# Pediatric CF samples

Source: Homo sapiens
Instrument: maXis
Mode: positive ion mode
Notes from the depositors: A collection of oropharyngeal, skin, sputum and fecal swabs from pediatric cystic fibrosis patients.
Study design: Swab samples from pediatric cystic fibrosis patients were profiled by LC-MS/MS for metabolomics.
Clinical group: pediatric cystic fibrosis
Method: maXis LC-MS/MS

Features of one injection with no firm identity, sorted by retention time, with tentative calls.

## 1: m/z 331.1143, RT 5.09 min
105.0334 [825] = C7H5O+; 106.0394 [86]; 121.0999 [23]
135.0031 [35]; 149.0586 [999] = C9H9O2+ (C7H11NaO4 lost); 150.0622 [133]
163.1124 [26]; 179.0014 [24]; 215.0143 [23]
316.2629 [26]
What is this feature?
Likely formula C16H20O6 ([M+Na]+, ion C16H20NaO6+). Estimated probability 0.81.
Ranked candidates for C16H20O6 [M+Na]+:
9% 2-[2-(2-prop-2-enoyloxyethoxy)ethoxy]ethyl benzoate, C=CC(=O)OCCOCCOCCOC(=O)c1ccccc1
8% CCOC(=O)CC1(C2(c3ccccc3)OCCO2)OCCO1
83% other

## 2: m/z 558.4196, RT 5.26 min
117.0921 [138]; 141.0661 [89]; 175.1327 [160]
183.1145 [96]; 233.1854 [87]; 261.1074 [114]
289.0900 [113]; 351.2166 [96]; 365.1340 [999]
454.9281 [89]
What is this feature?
Best ion formula, uncertain: C27H60NO10+. The call may need more than this one scan. Some main peaks are unassigned, so the spectrum may be mixed.

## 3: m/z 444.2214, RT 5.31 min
101.0225 [103] = C4H5O3+; 105.0332 [384] = C7H5O+; 145.0457 [189]
148.0785 [83]; 149.0597 [999] = C9H9O2+; 233.0767 [521]
234.0812 [119]; 261.1052 [196]; 381.1769 [88]
429.1421 [88]
Best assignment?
Best ion formula, uncertain: C21H34NO9+. Estimated probability 0.54.

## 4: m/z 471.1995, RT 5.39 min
91.0577 [43]; 233.0781 [263] = C11H14NaO4+; 248.0823 [44]
259.0891 [44]; 261.1100 [999]; 262.1171 [110] = C13H19NaO4+•
331.2155 [44]; 403.1966 [41]; 469.1424 [264]
469.2366 [54]
Annotation?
Best ion formula, uncertain: C24H32NaO8+. This scan alone may not settle the call. Estimated probability 0.80.

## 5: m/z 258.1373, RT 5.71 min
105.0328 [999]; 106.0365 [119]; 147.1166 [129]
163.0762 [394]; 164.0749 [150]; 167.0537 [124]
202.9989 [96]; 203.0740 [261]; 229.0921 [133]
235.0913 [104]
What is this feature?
By mass alone: 147.1166 C11H15+.

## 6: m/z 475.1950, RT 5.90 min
105.0348 [150]; 149.0235 [117] = C8H5O3+; 149.0589 [999] = C9H9O2+
201.0541 [115] = C12H9O3+; 257.1002 [298] = C12H17O6+; 265.1418 [116] = C15H21O4+
289.9492 [135]; 299.0968 [118]; 335.1843 [135] = C19H27O5+ (C6H4O4 lost)
355.1624 [111]
Which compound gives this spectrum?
Best ion formula, uncertain: C25H31O9+. Estimated probability 0.57.

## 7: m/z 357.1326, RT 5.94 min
105.0337 [999] = C7H5O+; 135.1155 [84] = C10H15+; 147.0432 [757] = C9H7O2+
148.0466 [151]; 149.0586 [297] = C9H9O2+; 163.0752 [352] = C10H11O2+ (C10H10O4 lost)
191.0672 [126]; 193.0604 [79]; 243.1147 [102]
355.2206 [86]
What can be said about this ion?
Best ion formula, uncertain: C20H21O6+. Estimated probability 0.81.

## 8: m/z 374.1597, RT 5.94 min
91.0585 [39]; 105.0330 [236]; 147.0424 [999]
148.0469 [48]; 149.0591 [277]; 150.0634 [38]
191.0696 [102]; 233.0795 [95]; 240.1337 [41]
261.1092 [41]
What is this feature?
Best ion formula, uncertain: C20H24NO6+. Some main peaks are unassigned, so the spectrum may be mixed.

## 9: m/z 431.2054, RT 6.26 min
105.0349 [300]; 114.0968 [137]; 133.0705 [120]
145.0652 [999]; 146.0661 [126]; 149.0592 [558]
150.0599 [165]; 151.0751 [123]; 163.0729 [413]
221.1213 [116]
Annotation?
Best ion formula, uncertain: C24H31O7+. This scan alone may not settle the call.

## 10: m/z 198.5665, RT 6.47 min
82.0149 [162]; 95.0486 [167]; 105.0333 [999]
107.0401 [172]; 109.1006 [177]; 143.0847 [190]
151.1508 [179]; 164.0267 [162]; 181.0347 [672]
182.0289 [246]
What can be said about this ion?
Unknown.

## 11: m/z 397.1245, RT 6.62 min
105.0338 [640] = C7H5O+; 106.0314 [86]; 149.0590 [999] = C9H9O2+
150.0646 [151]; 163.0730 [231] = C8H12NaO2+; 197.0163 [126]
200.1053 [161]; 215.0227 [254]; 233.0379 [119]
357.2319 [107]
Identity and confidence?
Best ion formula, uncertain: C20H22NaO7+. Estimated probability 0.82.
Ranked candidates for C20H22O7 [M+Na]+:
19% Tinosporide, CC12CC(c3ccoc3)OC(=O)C1CCC1(C)C2C2OC(=O)C1(O)C1OC21
3% O=C(OCCOCCOCCOC(=O)c1cccc(O)c1)c1ccccc1 (in silico)
78% other

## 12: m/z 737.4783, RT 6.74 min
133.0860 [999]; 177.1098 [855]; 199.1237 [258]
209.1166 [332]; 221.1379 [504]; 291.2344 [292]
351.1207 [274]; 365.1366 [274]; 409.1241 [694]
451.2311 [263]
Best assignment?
By mass alone: 133.0860 C6H13O3+.

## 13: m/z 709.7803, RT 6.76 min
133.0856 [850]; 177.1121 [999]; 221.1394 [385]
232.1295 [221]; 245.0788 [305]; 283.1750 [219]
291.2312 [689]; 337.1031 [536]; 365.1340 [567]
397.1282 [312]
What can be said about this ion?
By mass alone: 133.0856 C6H13O3+.

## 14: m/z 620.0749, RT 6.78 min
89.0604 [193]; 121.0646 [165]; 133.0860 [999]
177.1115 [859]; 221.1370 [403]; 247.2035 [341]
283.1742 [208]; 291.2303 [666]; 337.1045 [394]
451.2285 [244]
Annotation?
By mass alone: 133.0860 C6H13O3+, 121.0646 C8H9O+.

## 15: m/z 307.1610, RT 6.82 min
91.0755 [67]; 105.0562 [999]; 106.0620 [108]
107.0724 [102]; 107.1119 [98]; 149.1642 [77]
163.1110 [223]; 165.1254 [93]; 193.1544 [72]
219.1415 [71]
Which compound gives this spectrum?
By mass alone: 91.0755 C4H11O2+.

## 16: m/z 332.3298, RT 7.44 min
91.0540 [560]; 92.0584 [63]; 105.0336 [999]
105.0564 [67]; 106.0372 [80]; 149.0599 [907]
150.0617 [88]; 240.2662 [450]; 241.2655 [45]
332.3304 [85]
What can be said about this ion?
Best ion formula, uncertain: C23H42N+. Some main peaks are unassigned, so the spectrum may be mixed.

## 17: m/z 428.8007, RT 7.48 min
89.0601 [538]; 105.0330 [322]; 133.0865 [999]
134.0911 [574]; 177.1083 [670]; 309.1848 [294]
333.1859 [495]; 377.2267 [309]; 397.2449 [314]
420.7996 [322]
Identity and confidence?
By mass alone: 89.0601 C4H9O2+.

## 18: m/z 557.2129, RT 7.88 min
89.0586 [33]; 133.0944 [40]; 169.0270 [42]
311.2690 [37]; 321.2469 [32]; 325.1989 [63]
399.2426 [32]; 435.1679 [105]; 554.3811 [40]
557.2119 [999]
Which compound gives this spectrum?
Best ion formula, uncertain: C31H34NaO8+. This scan alone may not settle the call.

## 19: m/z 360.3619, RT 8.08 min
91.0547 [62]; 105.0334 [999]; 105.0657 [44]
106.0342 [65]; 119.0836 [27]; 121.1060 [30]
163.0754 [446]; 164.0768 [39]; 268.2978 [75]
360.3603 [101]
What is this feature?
Ion formula C25H46N+; adduct and structure open. Some main peaks are unassigned, so the spectrum may be mixed.

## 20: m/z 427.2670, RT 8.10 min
95.0493 [153] = C6H7O+; 95.0859 [204] = C7H11+; 103.0639 [80]
121.0656 [494]; 123.0791 [166] = C8H11O+; 149.0574 [93]
167.0701 [999] = C9H11O3+; 195.0634 [419]; 213.0751 [217] = C10H13O5+
311.2961 [91]
Identity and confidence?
Best ion formula, uncertain: C23H39O7+. Estimated probability 0.81.

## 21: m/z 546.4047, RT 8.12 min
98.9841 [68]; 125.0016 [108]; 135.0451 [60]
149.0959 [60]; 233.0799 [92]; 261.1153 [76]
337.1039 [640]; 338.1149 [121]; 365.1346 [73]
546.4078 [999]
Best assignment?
By mass alone: 149.0959 C10H13O+.

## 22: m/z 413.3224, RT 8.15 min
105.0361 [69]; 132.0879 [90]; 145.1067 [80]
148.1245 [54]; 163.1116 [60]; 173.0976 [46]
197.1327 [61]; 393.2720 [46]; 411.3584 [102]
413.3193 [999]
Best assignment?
By mass alone: 163.1116 C11H15O+.

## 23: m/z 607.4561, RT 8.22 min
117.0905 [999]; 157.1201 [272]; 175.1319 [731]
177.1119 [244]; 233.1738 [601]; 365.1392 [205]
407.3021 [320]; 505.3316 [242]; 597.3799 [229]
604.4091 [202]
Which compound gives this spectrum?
Best ion formula, uncertain: C36H63O7+. This scan alone may not settle the call.

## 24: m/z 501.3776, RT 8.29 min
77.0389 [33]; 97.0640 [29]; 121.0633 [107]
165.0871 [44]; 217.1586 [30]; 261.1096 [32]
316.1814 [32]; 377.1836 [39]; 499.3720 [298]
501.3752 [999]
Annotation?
By mass alone: 77.0389 C6H5+.

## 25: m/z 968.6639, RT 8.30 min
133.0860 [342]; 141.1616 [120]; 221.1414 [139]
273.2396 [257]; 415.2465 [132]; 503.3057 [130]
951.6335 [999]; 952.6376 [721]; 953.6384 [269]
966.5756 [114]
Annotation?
By mass alone: 133.0860 C6H13O3+.

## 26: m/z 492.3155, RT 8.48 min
89.0235 [566] = C3H5O3+; 99.0084 [306]; 127.1096 [113]
145.0857 [999] = C7H13O3+; 157.0160 [163]; 159.1102 [131]
173.0768 [144]; 185.0100 [136]; 261.0972 [120] = C11H17O7+
307.1067 [124]
What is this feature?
Likely formula C24H42O9 ([M+NH4]+, ion C24H46NO9+). This scan alone may not settle the call. Estimated probability 0.88.

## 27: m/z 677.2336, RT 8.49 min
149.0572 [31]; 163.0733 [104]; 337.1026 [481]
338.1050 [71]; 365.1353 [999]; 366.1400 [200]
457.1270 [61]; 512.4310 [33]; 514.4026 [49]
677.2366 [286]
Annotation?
Ranked ion formulas (unconfirmed): C38H38NaO10+ 0.17.

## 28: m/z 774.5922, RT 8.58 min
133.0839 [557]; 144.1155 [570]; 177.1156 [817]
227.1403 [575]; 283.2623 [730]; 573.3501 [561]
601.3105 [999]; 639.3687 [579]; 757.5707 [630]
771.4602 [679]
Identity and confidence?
Best ion formula, uncertain: C39H84NO13+. This scan alone may not settle the call.

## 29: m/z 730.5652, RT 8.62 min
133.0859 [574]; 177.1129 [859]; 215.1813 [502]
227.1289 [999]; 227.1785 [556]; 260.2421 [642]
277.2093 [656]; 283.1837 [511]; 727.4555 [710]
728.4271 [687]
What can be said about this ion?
Best ion formula, uncertain: C37H80NO12+. This scan alone may not settle the call.

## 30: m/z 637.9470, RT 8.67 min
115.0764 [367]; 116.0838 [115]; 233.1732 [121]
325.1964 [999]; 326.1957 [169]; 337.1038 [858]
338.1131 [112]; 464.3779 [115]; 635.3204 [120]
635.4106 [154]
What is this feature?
Unknown.

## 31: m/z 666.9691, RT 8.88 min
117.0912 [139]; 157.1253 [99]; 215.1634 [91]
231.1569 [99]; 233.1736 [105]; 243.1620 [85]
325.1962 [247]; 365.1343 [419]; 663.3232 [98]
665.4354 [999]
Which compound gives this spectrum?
By mass alone: 117.0912 C6H13O2+.

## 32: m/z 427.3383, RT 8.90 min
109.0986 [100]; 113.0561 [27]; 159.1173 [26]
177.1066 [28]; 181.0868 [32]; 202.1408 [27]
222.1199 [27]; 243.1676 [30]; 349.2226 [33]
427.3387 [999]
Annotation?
No annotation.

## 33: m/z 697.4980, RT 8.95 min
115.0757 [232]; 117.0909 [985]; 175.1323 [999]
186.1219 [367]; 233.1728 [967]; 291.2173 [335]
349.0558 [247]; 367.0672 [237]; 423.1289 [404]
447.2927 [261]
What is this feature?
By mass alone: 117.0909 C6H13O2+, 115.0757 C6H11O2+.

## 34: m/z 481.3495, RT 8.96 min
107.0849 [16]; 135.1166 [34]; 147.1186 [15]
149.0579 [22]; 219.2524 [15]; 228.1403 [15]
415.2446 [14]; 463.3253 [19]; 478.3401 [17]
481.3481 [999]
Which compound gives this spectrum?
Best ion formula, uncertain: C26H50NaO6+. Another ion of the same compound would help confirm this.
